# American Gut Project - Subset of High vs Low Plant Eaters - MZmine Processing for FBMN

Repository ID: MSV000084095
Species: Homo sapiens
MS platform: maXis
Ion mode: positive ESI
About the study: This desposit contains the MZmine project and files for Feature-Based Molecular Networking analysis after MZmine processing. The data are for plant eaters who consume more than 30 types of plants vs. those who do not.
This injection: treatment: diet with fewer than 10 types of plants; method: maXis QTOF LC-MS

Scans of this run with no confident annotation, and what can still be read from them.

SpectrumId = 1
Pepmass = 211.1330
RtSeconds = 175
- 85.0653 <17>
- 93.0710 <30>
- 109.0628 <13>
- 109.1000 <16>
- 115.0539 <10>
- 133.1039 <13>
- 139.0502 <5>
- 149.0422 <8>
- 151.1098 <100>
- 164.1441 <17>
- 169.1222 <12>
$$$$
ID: Likely formula C12H18O3 ([M+H]+, ion C12H19O3+). Some main peaks are unassigned, so the spectrum may be mixed.

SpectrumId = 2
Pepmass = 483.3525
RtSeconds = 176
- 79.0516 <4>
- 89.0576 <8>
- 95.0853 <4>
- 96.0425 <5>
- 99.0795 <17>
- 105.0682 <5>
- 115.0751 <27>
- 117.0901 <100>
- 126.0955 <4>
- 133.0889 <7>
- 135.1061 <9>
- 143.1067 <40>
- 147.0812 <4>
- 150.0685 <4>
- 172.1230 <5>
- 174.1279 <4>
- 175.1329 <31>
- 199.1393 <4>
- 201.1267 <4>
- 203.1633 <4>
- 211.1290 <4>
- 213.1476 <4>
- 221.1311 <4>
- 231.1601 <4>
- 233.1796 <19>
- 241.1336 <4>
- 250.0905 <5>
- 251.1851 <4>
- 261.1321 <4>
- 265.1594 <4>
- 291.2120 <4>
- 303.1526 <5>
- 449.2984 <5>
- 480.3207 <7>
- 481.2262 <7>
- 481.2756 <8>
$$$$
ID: Likely PPG (8), CC(O)COC(C)COC(C)COC(C)COC(C)COC(C)COC(C)COC(C)CO (C24H50O9, [M+H]+). Class: Organooxygen compounds. Estimated probability 0.83.
Chance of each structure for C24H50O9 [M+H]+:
- PPG (8), CC(O)COC(C)COC(C)COC(C)COC(C)COC(C)COC(C)COC(C)CO 0.83
- CC(O)COC(C)COC(C)COC(C)COCC(C)OCC(C)OCC(C)OCC(C)O 0.03
- other 0.14
Annotated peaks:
- m/z 261.1321 C12H21O6+
- m/z 251.1851 C12H27O5+
- m/z 231.1601 C12H23O4+
- m/z 213.1476 C12H21O3+
- m/z 175.1329 C9H19O3+
- m/z 143.1067 C8H15O2+
- m/z 117.0901 C6H13O2+
- m/z 115.0751 C6H11O2+
- m/z 99.0795 C6H11O+

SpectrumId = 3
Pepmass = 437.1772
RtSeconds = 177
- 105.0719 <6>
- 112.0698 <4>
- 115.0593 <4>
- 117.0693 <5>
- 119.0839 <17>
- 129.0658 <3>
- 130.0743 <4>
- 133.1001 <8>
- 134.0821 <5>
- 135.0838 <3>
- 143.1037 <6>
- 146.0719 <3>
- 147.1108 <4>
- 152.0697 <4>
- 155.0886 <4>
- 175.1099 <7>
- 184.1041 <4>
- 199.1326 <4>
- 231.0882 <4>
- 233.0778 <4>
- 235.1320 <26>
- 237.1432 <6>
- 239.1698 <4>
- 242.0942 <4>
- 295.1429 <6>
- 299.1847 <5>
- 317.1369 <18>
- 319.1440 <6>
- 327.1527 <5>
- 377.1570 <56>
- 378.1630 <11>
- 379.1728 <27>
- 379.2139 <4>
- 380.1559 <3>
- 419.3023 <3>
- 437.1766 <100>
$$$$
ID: Tentative composition C20H30NaO9+. Estimated probability 0.61.
Annotated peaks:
- m/z 437.1766 C20H30NaO9+ (precursor)
- m/z 377.1570 C18H26NaO7+ loss of C2H4O2
- m/z 299.1847 C16H27O5+
- m/z 235.1320 C14H19O3+
- m/z 233.0778 C11H14NaO4+
- m/z 199.1326 C11H19O3+
- m/z 175.1099 C10H16NaO+
- m/z 133.1001 C10H13+
- m/z 117.0693 C9H9+

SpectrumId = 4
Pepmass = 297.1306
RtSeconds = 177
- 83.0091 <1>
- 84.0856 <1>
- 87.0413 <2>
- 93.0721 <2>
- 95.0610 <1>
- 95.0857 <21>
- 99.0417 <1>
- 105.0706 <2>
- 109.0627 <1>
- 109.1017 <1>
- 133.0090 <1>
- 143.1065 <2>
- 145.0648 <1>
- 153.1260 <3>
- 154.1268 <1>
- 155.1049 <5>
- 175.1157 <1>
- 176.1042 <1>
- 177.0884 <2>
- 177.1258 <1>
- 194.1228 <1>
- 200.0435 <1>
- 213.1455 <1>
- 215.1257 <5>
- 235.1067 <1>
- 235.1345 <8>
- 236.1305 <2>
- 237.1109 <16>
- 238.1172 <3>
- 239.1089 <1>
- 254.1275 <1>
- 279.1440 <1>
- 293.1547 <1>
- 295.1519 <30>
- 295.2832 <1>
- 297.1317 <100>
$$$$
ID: Likely formula C13H22O6 ([M+Na]+, ion C13H22NaO6+). Class: Carboxylic acids and derivatives. Estimated probability 0.96.
Chance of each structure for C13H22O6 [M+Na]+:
- 2,2-bis(acetyloxymethyl)pentyl acetate, CCCC(COC(C)=O)(COC(C)=O)COC(C)=O 0.24
- CCCCC(OC(C)=O)C(COC(C)=O)OC(C)=O (in silico) 0.04
- 4,7-diacetyloxyheptyl acetate, CC(=O)OCCCC(CCCOC(C)=O)OC(C)=O 0.04
- (3,5-diacetyloxy-2,4-dimethylpentyl) acetate, CC(=O)OCC(C)C(OC(C)=O)C(C)COC(C)=O 0.03
- other 0.65
Annotated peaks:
- m/z 297.1317 C13H22NaO6+ (precursor)
- m/z 215.1257 C9H20NaO4+ loss of C4H2O2
- m/z 213.1455 C10H22NaO3+ loss of C3O3
- m/z 177.1258 C10H18NaO+
- m/z 177.0884 C9H14NaO2+
- m/z 155.1049 C7H16NaO2+
- m/z 143.1065 C8H15O2+
- m/z 105.0706 C8H9+
- m/z 95.0857 C7H11+

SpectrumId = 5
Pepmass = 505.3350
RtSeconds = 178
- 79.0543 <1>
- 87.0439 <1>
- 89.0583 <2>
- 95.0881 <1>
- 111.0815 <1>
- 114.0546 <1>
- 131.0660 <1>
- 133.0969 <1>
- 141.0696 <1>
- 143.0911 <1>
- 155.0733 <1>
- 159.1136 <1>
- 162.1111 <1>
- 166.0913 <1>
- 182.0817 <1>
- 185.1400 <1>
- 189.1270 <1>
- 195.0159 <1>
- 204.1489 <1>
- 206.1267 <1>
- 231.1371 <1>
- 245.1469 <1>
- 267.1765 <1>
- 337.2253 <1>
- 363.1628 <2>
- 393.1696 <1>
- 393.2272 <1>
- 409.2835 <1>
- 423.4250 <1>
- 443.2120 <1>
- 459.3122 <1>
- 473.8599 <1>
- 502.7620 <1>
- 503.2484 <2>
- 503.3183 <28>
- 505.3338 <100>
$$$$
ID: Composition C24H50NaO9+; not identified further. Another ion of the same compound would help confirm this.

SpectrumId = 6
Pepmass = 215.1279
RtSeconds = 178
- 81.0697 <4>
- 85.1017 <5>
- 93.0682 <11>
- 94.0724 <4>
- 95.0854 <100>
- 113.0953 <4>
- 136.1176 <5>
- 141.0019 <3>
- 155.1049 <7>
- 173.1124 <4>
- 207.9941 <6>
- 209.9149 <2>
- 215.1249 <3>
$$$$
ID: Likely formula C11H18O4 ([M+H]+, ion C11H19O4+). A better scan would help confirm this. Estimated probability 0.82.
Chance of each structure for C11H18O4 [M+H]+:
- [2-(acetyloxymethyl)cyclopentyl]methyl acetate, CC(=O)OCC1CCCC1COC(C)=O 0.09
- [1-(acetyloxymethyl)cyclopentyl]methyl acetate, CC(=O)OCC1(COC(C)=O)CCCC1 0.05
- [(1R,2R)-2-acetyloxycycloheptyl] acetate, CC(=O)OC1CCCCCC1OC(C)=O 0.03
- other 0.83
Annotated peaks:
- m/z 113.0953 C7H13O+
- m/z 95.0854 C7H11+
- m/z 85.1017 C6H13+

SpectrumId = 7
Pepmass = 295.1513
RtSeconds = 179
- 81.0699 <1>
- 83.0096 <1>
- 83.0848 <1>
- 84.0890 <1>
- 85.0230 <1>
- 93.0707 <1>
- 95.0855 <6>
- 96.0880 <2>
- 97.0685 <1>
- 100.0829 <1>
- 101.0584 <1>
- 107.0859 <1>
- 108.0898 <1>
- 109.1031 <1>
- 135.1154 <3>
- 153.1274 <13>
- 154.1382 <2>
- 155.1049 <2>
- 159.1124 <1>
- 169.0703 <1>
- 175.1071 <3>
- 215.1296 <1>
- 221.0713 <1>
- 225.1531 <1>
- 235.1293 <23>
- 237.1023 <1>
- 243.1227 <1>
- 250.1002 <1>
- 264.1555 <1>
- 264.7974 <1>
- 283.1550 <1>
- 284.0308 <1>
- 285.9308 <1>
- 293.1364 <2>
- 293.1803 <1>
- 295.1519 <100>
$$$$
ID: Likely formula C14H24O5 ([M+Na]+, ion C14H24NaO5+). Estimated probability 0.90.
Chance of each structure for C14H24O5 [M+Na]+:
- CC(=O)OC1CC(C(C)(C)O)C(OC(C)=O)CC1C 0.32
- CC(=O)OCC(C)C1OCC(OC(C)=O)C(C)C1C 0.05
- CCC1(C(C)C)OC(OC(C)=O)C(OC(C)=O)C1C 0.05
- [(3R,4S)-2-acetyloxy-4,5,5-triethyloxolan-3-yl] acetate, CCC1C(OC(C)=O)C(OC(C)=O)OC1(CC)CC 0.04
- other 0.54
Annotated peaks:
- m/z 295.1519 C14H24NaO5+ (precursor)
- m/z 243.1227 C12H19O5+ loss of C2H5Na
- m/z 235.1293 C12H20NaO3+ loss of C2H4O2
- m/z 155.1049 C7H16NaO2+
- m/z 153.1274 C10H17O+
- m/z 107.0859 C8H11+
- m/z 95.0855 C7H11+
- m/z 83.0096 C2H4NaO2+

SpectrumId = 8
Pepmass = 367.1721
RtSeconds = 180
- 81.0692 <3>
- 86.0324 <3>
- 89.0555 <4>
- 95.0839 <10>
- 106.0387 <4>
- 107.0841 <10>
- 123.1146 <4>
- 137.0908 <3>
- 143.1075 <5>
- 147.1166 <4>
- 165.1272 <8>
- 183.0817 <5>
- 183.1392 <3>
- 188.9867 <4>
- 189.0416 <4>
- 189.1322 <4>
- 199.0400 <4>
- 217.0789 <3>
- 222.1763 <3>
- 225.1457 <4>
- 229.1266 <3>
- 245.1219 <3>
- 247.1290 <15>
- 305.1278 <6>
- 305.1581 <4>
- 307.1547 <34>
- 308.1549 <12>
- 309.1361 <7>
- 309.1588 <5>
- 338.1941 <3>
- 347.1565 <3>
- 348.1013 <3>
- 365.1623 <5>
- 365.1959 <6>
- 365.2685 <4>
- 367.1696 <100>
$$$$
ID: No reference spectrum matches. Formula: undetermined. By mass alone: 147.1166 C11H15+, 81.0692 C6H9+.

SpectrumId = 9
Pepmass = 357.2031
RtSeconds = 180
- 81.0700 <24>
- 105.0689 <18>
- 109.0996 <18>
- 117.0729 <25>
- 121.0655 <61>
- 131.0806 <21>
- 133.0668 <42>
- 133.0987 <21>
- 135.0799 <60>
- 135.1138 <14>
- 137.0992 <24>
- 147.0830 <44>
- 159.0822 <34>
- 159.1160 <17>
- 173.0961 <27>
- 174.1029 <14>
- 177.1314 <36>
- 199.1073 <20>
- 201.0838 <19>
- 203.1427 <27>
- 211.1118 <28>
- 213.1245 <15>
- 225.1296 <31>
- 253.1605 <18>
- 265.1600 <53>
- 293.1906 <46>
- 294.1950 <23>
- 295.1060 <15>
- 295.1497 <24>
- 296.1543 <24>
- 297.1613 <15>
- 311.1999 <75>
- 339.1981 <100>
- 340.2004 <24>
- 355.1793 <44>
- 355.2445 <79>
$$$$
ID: Tentative composition C17H29N2O6+. The call may need more than this one scan. Some main peaks are unassigned, so the spectrum may be mixed.

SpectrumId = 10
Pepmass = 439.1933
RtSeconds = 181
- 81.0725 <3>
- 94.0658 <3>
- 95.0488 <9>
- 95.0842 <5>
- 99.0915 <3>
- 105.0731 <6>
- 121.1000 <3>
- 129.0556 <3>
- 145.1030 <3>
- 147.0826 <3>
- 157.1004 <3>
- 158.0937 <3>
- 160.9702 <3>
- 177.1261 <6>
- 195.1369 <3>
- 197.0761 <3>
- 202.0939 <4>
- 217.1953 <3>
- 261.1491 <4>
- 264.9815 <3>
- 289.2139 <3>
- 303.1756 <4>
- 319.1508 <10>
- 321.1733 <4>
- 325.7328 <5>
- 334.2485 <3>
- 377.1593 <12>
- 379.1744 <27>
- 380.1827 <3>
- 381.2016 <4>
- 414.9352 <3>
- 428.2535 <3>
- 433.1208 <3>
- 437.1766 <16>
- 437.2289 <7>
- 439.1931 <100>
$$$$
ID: Tentative composition C20H32NaO9+.

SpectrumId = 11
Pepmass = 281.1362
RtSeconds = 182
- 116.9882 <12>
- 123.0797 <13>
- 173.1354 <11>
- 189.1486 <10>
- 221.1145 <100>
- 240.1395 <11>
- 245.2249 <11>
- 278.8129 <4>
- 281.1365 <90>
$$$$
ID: Tentative composition C13H22NaO5+. Estimated probability 0.74.
Annotated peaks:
- m/z 281.1365 C13H22NaO5+ (precursor)
- m/z 221.1145 C11H18NaO3+ loss of C2H4O2
- m/z 189.1486 C10H21O3+ loss of C3HNaO2
- m/z 123.0797 C8H11O+

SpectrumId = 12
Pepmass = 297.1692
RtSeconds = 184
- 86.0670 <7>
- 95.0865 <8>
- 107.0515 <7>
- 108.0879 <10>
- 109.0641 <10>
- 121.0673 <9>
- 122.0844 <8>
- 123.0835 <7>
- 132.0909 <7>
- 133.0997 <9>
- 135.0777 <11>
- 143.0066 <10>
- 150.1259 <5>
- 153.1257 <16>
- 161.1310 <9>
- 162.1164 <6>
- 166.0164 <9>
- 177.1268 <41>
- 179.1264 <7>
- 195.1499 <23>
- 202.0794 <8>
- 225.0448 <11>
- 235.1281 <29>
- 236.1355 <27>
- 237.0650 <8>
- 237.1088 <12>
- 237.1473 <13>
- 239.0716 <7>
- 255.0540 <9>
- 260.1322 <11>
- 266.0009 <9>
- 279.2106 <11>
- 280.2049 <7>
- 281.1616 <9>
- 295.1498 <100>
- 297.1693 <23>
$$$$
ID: Tentative composition C16H25O5+. A better scan would help confirm this. Some main peaks are unassigned, so the spectrum may be mixed.

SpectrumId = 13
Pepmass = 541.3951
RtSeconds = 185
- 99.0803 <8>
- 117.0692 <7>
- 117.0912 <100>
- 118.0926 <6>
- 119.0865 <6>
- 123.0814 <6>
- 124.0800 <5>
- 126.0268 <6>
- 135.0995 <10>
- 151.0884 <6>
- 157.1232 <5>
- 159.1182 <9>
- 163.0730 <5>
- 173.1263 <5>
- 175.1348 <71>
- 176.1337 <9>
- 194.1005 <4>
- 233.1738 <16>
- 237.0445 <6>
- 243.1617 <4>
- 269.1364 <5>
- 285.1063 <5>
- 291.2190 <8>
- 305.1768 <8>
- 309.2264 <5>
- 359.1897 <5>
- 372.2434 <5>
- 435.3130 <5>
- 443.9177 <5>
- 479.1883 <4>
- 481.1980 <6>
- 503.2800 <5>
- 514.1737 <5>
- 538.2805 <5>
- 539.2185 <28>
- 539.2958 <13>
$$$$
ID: Likely PPG (9), CC(O)COC(C)COC(C)COC(C)COC(C)COC(C)COC(C)COC(C)COC(C)CO (C27H56O10, [M+H]+). Class: Organooxygen compounds. Estimated probability 0.83.
Chance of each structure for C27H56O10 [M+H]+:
- PPG (9), CC(O)COC(C)COC(C)COC(C)COC(C)COC(C)COC(C)COC(C)COC(C)CO 0.83
- other 0.17
Annotated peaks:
- m/z 359.1897 C14H31O10+
- m/z 309.2264 C15H33O6+
- m/z 233.1738 C12H25O4+
- m/z 117.0912 C6H13O2+
- m/z 117.0692 C9H9+
- m/z 99.0803 C6H11O+

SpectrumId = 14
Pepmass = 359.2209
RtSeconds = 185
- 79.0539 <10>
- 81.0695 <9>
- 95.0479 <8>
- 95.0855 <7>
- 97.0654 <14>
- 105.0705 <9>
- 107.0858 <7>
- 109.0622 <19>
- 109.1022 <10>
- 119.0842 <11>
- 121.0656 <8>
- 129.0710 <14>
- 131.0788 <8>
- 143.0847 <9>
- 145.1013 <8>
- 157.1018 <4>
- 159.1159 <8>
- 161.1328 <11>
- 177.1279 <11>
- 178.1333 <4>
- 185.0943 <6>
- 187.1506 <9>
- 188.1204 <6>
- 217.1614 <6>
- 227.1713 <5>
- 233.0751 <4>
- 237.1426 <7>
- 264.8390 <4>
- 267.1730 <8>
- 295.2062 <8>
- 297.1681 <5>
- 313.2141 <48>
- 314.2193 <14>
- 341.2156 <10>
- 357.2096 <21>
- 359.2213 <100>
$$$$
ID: Likely formula C22H30O4 ([M+H]+, ion C22H31O4+). Estimated probability 0.80.
Chance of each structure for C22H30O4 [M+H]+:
- CC1CC2C3CCC4=CC(=O)CCC4(C)C3CCC2(C)C1C(=O)C(=O)O 0.14
- CC(=O)C1CCC2C3CCC4=CC(=O)CCC4(C)C3C(OC=O)CC12C 0.09
- CC1CC2C3CCC4=CC(=O)CCC4(C)C3C=CC2(C)C1C(=O)C(O)O 0.06
- other 0.71
Annotated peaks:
- m/z 359.2213 C22H31O4+ (precursor)
- m/z 313.2141 C21H29O2+ loss of CH2O2
- m/z 295.2062 C21H27O+ loss of CH2O2 + H2O
- m/z 267.1730 C19H23O+ loss of C3H8O3
- m/z 188.1204 C13H16O+•
- m/z 177.1279 C12H17O+
- m/z 161.1328 C12H17+
- m/z 159.1159 C12H15+
- m/z 157.1018 C12H13+
- m/z 145.1013 C11H13+
- m/z 143.0847 C11H11+
- m/z 121.0656 C8H9O+
- m/z 107.0858 C8H11+
- m/z 105.0705 C8H9+
- m/z 97.0654 C6H9O+
- m/z 95.0855 C7H11+
- m/z 81.0695 C6H9+
- m/z 79.0539 C6H7+

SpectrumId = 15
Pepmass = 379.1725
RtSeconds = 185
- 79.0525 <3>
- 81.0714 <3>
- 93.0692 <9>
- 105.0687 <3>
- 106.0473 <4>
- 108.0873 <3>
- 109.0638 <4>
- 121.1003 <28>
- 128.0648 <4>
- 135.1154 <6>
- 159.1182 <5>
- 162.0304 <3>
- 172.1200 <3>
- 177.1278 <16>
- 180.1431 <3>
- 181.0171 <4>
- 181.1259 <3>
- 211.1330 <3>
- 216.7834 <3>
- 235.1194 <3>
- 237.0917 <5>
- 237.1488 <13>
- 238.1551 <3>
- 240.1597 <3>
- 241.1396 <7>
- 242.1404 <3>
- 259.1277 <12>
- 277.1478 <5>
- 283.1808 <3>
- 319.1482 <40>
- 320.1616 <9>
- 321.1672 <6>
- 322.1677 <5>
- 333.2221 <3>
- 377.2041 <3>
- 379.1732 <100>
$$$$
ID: Tentative composition C18H28NaO7+. A better scan would help confirm this. Estimated probability 0.77.
Annotated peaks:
- m/z 379.1732 C18H28NaO7+ (precursor)
- m/z 321.1672 C16H26NaO5+ loss of C2H2O2
- m/z 320.1616 C18H24O5+•
- m/z 241.1396 C11H22NaO4+
- m/z 237.1488 C14H21O3+
- m/z 237.0917 C16H13O2+
- m/z 211.1330 C12H19O3+
- m/z 177.1278 C12H17O+
- m/z 121.1003 C9H13+
- m/z 109.0638 C7H9O+
- m/z 93.0692 C7H9+

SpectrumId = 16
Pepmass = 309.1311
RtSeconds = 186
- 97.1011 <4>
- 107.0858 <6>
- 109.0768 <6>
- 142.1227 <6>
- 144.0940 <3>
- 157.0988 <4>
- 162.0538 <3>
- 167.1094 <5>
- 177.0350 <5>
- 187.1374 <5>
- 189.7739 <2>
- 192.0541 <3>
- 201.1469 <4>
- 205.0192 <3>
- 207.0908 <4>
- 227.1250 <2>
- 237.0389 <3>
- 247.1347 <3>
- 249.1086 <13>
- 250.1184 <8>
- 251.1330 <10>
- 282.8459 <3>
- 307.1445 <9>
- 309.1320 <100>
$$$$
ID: Tentative composition C14H22NaO6+.
